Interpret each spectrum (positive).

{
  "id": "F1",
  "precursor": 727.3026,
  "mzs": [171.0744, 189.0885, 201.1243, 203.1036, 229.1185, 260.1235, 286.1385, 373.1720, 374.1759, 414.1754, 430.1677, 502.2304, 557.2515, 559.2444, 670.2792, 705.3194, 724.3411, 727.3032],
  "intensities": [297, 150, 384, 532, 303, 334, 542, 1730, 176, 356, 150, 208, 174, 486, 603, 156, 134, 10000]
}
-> Likely formula C31H44N8O11 ([M+Na]+, ion C31H44N8NaO11+). Another ion of the same compound would help confirm this. RT 2.4 min.
Peaks: 201.1243 = C12H18NaO+ | 727.3032 = C31H44N8NaO11+ precursor

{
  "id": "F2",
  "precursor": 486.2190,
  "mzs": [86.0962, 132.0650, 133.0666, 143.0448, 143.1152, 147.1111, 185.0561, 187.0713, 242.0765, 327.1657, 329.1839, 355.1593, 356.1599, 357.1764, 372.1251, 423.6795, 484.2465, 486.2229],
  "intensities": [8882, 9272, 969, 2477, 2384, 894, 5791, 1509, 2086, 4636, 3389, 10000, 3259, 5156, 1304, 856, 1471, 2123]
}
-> Losses from the precursor: C5H7NO3 to 357.1764. Low-mass fragments fit 143.0448 C5H7N2O3+, 132.0650 C5H10NO3+, 86.0962 C5H12N+. Often a marker: 86.0962 (leucine or isoleucine immonium); isomers are possible. RT 2.4 min.

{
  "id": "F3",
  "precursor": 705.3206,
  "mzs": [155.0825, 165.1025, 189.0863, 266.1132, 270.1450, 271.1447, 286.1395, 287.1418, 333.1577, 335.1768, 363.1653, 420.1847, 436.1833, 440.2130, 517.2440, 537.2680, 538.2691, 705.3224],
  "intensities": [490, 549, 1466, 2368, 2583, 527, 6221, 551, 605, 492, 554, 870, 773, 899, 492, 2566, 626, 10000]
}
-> Best ion formula, uncertain: C31H45N8O11+. RT 2.5 min.
Peaks: 165.1025 = C9H13N2O+ | 189.0863 = C7H13N2O4+ | 271.1447 = C16H19N2O2+ | 335.1768 = C10H23N8O5+ | 705.3224 = C31H45N8O11+ precursor

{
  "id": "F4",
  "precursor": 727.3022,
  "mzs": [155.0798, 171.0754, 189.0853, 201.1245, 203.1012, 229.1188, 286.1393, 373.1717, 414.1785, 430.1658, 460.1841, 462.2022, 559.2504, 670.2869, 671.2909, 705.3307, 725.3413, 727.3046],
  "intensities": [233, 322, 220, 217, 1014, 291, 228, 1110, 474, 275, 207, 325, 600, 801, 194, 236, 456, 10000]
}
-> Likely formula C31H44N8O11 ([M+Na]+, ion C31H44N8NaO11+). Another ion of the same compound would help confirm this. RT 2.5 min.
Peaks: 155.0798 = C5H9N5O+• | 171.0754 = C7H11N2O3+ | 189.0853 = C6H10N6Na+ | 201.1245 = C12H18NaO+ | 727.3046 = C31H44N8NaO11+ precursor

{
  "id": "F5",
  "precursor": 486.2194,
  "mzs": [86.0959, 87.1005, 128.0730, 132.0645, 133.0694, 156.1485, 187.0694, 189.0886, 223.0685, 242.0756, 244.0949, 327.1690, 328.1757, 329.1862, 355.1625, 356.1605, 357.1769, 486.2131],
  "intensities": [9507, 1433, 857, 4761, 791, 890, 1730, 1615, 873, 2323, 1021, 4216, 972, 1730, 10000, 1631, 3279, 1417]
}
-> Losses from the precursor: C5H7NO3 to 357.1769. Low-mass fragments fit 156.1485 C8H18N3+, 132.0645 C5H10NO3+, 86.0959 C5H12N+. Often a marker: 86.0959 (leucine or isoleucine immonium); isomers are possible. RT 2.5 min.

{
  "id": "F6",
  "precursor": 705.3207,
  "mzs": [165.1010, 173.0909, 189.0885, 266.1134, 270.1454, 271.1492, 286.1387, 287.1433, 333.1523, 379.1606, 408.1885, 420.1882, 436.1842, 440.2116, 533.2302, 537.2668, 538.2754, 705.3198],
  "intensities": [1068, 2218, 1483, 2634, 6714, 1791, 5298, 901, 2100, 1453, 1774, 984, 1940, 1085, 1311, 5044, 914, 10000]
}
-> Best ion formula, uncertain: C31H45N8O11+. RT 2.5 min.
Peaks: 165.1010 = C9H13N2O+ | 173.0909 = C7H13N2O3+ | 189.0885 = C8H9N6+ | 286.1387 = C12H20N3O5+ | 533.2302 = C19H33N8O10+ | 705.3198 = C31H45N8O11+ precursor

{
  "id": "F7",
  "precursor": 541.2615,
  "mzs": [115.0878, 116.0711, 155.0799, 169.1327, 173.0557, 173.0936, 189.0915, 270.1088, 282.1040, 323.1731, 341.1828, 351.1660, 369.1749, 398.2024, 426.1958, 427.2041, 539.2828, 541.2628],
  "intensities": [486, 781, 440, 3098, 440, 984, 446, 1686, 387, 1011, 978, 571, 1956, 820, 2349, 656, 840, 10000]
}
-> Likely formula C23H36N6O9 ([M+H]+, ion C23H37N6O9+). This scan alone may not settle the call. RT 2.5 min.
Peaks: 116.0711 = C5H10NO2+ | 155.0799 = C5H9N5O+• | 169.1327 = C9H17N2O+ | 173.0936 = C10H11N3+• | 189.0915 = C12H13O2+ | 270.1088 = C11H16N3O5+ | 282.1040 = C7H16N5O7+ | 323.1731 = C20H23N2O2+ | 351.1660 = C16H23N4O5+ | 369.1749 = C16H25N4O6+ | 398.2024 = C17H28N5O6+ | 426.1958 = C18H28N5O7+ | 427.2041 = C18H29N5O7+• | 541.2628 = C23H37N6O9+ precursor

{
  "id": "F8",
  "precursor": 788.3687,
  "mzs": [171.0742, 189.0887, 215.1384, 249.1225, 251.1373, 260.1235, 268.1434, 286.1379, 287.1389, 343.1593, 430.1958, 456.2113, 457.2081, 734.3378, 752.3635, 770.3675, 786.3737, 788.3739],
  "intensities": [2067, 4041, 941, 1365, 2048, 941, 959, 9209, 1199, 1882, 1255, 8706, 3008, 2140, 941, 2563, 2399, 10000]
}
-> Losses from the precursor: 3 H2O to 734.3378. RT 2.5 min.

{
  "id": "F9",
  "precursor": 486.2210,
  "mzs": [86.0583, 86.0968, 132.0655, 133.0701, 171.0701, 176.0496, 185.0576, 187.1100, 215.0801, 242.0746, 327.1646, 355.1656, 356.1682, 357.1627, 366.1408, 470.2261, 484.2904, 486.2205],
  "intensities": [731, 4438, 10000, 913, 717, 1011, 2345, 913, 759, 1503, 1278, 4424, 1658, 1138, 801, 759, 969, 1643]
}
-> Low-mass fragments fit 132.0655 C5H10NO3+, 86.0968 C5H12N+. Often a marker: 86.0968 (leucine or isoleucine immonium); isomers are possible. RT 2.5 min.

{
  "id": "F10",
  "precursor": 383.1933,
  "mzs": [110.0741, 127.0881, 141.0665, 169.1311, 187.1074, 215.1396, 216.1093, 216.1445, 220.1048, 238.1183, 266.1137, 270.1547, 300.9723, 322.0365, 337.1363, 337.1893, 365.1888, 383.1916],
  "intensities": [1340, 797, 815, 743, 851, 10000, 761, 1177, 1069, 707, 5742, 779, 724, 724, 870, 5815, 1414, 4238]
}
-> Likely formula C17H26N4O6 ([M+H]+, ion C17H27N4O6+). This scan alone may not settle the call. RT 2.5 min.
Peaks: 141.0665 = C6H9N2O2+ | 187.1074 = C8H15N2O3+ | 215.1396 = C10H19N2O3+ | 238.1183 = C11H16N3O3+ | 266.1137 = C12H16N3O4+ | 383.1916 = C17H27N4O6+ precursor
Ranked candidates for C17H26N4O6 [M+H]+: 0.15 CC(C)C(NC(=O)C1CCCN1C(=O)CNC(=O)C1CCC(=O)N1)C(=O)O (in silico) | 0.85 something else

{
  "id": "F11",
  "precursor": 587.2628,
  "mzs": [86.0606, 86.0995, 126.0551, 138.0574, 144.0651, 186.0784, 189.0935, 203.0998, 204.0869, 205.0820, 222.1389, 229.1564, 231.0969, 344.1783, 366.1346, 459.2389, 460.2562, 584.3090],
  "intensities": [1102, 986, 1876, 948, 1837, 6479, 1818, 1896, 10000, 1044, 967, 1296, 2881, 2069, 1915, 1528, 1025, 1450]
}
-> Low-mass fragments fit 144.0651 C6H10NO3+, 126.0551 C6H8NO2+, 86.0606 C4H8NO+. RT 2.5 min.

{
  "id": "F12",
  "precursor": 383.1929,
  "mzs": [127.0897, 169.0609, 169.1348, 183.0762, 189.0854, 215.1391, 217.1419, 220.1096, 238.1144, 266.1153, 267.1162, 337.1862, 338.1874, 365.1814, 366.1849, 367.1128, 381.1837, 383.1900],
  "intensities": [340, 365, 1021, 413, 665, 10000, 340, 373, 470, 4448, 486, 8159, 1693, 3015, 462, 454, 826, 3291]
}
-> Likely formula C17H26N4O6 ([M+H]+, ion C17H27N4O6+). RT 2.5 min.
Peaks: 183.0762 = C8H11N2O3+ | 215.1391 = C10H19N2O3+ | 337.1862 = C16H25N4O4+ (CH2O2 lost) | 365.1814 = C17H25N4O5+ (H2O lost) | 383.1900 = C17H27N4O6+ precursor
Ranked candidates: 0.19 CC(C)C(NC(=O)C1CCCN1C(=O)CNC(=O)C1CCC(=O)N1)C(=O)O as [M+H]+ (in silico) | 0.03 CC(C)C(NC(=O)C1CCCN1C(=O)CNC(=O)C(N)CCC(=O)O)C(=O)O as [M+H-H2O]+ (in silico) | 0.78 something else

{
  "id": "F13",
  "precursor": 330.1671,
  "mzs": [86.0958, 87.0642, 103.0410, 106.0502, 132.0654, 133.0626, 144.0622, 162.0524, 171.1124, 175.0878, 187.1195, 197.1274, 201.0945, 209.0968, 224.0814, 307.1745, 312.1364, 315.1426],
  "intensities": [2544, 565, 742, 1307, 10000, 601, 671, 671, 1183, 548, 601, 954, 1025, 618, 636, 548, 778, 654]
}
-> Low-mass fragments fit 171.1124 C8H15N2O2+, 132.0654 C5H10NO3+, 106.0502 C3H8NO3+, 86.0958 C5H12N+. Often a marker: 86.0958 (leucine or isoleucine immonium); isomers are possible. RT 2.6 min.

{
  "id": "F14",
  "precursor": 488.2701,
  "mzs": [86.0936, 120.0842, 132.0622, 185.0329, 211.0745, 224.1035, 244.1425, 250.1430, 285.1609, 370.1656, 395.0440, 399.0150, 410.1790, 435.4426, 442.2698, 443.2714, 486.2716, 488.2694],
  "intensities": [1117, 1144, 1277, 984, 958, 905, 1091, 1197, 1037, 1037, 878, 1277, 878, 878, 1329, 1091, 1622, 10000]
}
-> Best ion formula, uncertain: C20H42NO12+. Another ion of the same compound would help confirm this. RT 2.6 min.

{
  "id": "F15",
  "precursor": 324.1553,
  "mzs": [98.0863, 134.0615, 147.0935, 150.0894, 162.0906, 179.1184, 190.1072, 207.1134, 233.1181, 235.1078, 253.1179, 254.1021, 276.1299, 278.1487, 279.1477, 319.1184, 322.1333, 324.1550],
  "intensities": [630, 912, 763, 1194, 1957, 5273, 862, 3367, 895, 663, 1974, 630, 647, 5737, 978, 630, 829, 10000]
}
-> Losses from the precursor: CH2O2 to 278.1487. RT 2.6 min.

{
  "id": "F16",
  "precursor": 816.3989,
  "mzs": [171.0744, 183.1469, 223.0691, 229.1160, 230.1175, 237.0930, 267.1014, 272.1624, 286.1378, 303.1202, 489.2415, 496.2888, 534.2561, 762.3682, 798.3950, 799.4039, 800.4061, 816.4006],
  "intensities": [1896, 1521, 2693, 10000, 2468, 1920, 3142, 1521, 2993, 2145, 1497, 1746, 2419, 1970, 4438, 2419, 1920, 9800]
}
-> Likely formula C35H57N7O15 ([M+H]+, ion C35H58N7O15+). Likely class: Carboxylic acids and derivatives. RT 2.6 min.
Peaks: 171.0744 = C5H9N5O2+• | 229.1160 = C8H15N5O3+• | 267.1014 = C17H15O3+ | 303.1202 = C13H15N6O3+ | 762.3682 = C35H52N7O12+ (3 H2O lost) | 816.4006 = C35H58N7O15+ precursor
Ranked candidates for C35H57N7O15 [M+H]+: 0.46 O=C(CCC(C(=O)O)N1CCN(C(CCC(=O)NCC(O)CO)C(=O)O)Cc2cccc(n2)CN(C(CCC(=O)NCC(O)CO)C(=O)O)CC1)NCC(O)CO | 0.04 O=C(CCC(C(=O)O)N1CCN(C(CCC(=O)NC(CO)CO)C(=O)O)Cc2cccc(n2)CN(C(CCC(=O)NC(CO)CO)C(=O)O)CC1)NC(CO)CO | 0.50 something else

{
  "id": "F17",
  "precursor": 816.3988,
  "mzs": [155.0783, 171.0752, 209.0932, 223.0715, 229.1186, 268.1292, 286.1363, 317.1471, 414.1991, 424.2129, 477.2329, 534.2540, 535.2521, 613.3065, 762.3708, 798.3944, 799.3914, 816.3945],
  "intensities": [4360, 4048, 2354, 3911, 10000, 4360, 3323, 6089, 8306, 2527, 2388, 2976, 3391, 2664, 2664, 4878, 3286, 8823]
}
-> Likely formula C35H57N7O15 ([M+H]+, ion C35H58N7O15+). This scan alone may not settle the call. RT 2.6 min.
Peaks: 171.0752 = C7H11N2O3+ | 799.3914 = C35H57N7O14+• | 816.3945 = C35H58N7O15+ precursor
Ranked candidates for C35H57N7O15 [M+H]+: 0.29 O=C(CCC(C(=O)O)N1CCN(C(CCC(=O)NCC(O)CO)C(=O)O)Cc2cccc(n2)CN(C(CCC(=O)NCC(O)CO)C(=O)O)CC1)NCC(O)CO | 0.71 something else

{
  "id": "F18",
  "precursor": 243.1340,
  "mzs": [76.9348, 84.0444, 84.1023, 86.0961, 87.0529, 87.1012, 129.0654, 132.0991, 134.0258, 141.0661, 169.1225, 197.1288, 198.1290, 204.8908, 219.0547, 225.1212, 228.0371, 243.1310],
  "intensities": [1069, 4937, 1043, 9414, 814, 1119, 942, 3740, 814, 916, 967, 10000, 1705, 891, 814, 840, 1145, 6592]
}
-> Losses from the precursor: CH2O2 to 197.1288. Candidate ion formulas, none certain: C11H19N2O4+ 0.86. If right, neutral C11H18N2O4, [M+H]+. Under C11H19N2O4+: fragment formulas: 197.1288 C10H17N2O2+, 169.1225 C10H17O2+, 141.0661 C6H9N2O2+, 129.0654 C5H9N2O2+, 86.0961 C5H12N+, 84.0444 C4H6NO+. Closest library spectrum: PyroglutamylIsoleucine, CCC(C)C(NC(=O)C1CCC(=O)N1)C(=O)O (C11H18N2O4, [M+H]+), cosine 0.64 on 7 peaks; too weak to name it. RT 2.6 min.

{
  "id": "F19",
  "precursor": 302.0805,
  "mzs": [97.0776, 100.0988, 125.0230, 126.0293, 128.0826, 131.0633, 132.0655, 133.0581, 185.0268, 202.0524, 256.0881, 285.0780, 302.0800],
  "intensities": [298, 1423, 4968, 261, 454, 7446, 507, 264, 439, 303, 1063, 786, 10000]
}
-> [M+H]+ of C11H15N3O5S, probably CNC(=C[N+](=O)[O-])NCCSCc1ccc(C(=O)O)o1. Likely class: Furans. RT 2.7 min.
Peaks: 125.0230 = C6H5O3+ from *Cc1ccc(C(=O)O)o1 | 131.0633 = C5H11N2S+ | 185.0268 = C8H9O3S+ from *CCSCc1ccc(C(=O)O)o1 | 202.0524 = C8H12NO3S+ from *NCCSCc1ccc(C(=O)O)o1 | 285.0780 = C11H15N3O4S+• | 302.0800 = C11H16N3O5S+ precursor
Ranked candidates for C11H15N3O5S [M+H]+: 0.75 CNC(=C[N+](=O)[O-])NCCSCc1ccc(C(=O)O)o1 | 0.25 something else

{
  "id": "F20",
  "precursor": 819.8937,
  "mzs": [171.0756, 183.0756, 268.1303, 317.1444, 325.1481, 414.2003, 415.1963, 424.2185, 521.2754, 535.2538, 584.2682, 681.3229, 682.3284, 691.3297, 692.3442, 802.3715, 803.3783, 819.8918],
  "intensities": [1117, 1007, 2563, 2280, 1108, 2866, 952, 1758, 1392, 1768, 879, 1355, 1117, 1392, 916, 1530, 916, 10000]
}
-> Low-mass fragments fit 171.0756 C7H11N2O3+. RT 2.7 min.

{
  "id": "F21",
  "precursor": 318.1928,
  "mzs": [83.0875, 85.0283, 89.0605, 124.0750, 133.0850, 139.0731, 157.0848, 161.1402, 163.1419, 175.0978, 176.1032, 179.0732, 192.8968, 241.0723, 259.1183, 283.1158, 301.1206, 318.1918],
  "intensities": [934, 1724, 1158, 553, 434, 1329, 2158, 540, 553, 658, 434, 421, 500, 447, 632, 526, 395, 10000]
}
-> Best ion formula, uncertain: C15H28NO6+. This scan alone may not settle the call. RT 2.7 min.

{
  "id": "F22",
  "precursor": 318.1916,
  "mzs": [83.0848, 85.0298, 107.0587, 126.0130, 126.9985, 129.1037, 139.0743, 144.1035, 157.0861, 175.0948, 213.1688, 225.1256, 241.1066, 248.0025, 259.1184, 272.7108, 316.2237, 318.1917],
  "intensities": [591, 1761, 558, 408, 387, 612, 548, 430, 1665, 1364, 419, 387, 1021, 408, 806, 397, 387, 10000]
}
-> Ion formula C15H28NO6+; adduct and structure open. RT 2.7 min.

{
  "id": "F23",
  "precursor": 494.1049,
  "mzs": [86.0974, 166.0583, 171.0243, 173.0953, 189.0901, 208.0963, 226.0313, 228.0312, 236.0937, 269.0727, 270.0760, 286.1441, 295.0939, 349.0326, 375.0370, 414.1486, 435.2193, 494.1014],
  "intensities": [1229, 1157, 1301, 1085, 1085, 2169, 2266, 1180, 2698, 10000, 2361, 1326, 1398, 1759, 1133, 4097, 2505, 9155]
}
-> Likely formula C21H23N3O7S2 ([M+H]+, ion C21H24N3O7S2+). This scan alone may not settle the call. RT 2.7 min.
Peaks: 173.0953 = C12H13O+ | 189.0901 = C12H13O2+ | 208.0963 = C11H14NO3+ | 269.0727 = C15H13N2OS+ | 286.1441 = C17H20NO3+ | 414.1486 = C21H24N3O4S+ (SO3 lost) | 494.1014 = C21H24N3O7S2+ precursor

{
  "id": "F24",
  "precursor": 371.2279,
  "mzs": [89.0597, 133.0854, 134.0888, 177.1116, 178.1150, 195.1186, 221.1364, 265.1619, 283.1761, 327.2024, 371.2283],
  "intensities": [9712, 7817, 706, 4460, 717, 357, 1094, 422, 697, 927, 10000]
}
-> [M+H]+ of C16H34O9, probably Octaethylene glycol, OCCOCCOCCOCCOCCOCCOCCOCCO. This scan alone may not settle the call. RT 2.7 min.
Peaks: 89.0597 = C4H9O2+ from *CCOCCO | 133.0854 = C6H13O3+ from *CCOCCOCCO | 177.1116 = C8H17O4+ from *CCOCCOCCOCCO | 371.2283 = C16H35O9+ precursor
Ranked candidates for C16H34O9 [M+H]+: 0.83 Octaethylene glycol, OCCOCCOCCOCCOCCOCCOCCOCCO | 0.17 something else

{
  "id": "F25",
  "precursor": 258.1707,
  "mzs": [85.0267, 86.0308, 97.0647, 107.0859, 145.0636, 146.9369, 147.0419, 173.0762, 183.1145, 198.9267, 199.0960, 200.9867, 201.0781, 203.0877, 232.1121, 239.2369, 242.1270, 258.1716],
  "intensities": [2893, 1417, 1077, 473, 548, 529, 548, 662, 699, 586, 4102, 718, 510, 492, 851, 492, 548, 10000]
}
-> Losses from the precursor: C3H9N to 199.0960. Low-mass fragments fit 107.0859 C8H11+, 97.0647 C6H9O+. RT 2.7 min.

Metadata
Organism: Homo sapiens
Instrument: maXis
Study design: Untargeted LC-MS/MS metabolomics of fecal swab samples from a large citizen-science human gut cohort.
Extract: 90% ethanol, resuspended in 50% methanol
Clinical group: unhealthy (not otherwise specified)
Material: feces
Project: AmericanGut3K dataset
Repository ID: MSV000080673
